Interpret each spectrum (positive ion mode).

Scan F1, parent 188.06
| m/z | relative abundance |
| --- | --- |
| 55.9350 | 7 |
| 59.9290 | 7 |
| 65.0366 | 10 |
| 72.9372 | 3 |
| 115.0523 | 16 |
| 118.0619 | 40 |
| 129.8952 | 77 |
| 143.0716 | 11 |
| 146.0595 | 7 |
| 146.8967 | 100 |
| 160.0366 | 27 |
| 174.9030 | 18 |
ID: Likely inorganic or metal-containing ion. A better scan would help confirm this. (p = 0.78). tR 3.9 min.

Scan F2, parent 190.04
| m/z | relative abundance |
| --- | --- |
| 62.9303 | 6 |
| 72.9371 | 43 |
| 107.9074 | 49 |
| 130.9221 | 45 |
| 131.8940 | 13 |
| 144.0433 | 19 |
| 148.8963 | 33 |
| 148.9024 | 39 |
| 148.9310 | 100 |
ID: Likely inorganic or metal-containing ion. (p = 0.80). tR 3.9 min.

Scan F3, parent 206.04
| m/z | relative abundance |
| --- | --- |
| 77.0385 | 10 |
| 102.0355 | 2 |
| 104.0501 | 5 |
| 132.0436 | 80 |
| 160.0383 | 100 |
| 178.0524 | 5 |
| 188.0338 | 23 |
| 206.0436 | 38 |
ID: No confident formula. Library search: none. tR 3.9 min.

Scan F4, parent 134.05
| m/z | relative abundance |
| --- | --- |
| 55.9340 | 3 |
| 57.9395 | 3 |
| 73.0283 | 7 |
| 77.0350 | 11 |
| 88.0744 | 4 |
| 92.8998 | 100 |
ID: Likely inorganic or metal-containing ion. A better scan would help confirm this. (p = 0.78). tR 3.9 min.

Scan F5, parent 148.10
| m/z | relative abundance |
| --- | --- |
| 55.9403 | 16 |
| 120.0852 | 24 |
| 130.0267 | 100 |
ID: Likely inorganic or metal-containing ion. A better scan would help confirm this. (p = 0.76). tR 3.9 min.

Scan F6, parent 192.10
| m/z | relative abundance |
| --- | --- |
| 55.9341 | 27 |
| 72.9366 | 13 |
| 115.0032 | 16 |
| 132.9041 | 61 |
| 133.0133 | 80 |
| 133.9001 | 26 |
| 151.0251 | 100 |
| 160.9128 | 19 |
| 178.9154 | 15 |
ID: Likely inorganic or metal-containing ion. A better scan would help confirm this. (p = 0.78). tR 3.9 min.

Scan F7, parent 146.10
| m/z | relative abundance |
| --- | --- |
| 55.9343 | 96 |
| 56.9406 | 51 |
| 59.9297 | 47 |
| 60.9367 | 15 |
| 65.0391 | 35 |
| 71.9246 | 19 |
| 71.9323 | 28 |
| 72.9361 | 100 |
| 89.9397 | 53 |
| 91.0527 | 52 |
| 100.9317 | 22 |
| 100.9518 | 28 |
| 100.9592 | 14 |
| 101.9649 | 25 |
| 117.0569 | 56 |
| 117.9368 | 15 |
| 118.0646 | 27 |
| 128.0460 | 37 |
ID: Likely inorganic or metal-containing ion. (p = 0.80). tR 3.9 min.

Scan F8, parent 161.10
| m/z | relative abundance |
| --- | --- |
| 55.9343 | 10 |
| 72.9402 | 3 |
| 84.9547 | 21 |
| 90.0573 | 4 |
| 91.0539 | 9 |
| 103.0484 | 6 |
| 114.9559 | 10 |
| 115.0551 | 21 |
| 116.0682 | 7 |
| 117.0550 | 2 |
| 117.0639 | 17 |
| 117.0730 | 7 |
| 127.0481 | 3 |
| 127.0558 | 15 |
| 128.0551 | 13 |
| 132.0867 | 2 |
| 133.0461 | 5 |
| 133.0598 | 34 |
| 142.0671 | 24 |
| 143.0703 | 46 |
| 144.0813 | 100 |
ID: Likely inorganic or metal-containing ion. A better scan would help confirm this. (p = 0.78). tR 4.0 min.

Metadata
MS platform: ABI Sciex 5600 TripleTOF
Study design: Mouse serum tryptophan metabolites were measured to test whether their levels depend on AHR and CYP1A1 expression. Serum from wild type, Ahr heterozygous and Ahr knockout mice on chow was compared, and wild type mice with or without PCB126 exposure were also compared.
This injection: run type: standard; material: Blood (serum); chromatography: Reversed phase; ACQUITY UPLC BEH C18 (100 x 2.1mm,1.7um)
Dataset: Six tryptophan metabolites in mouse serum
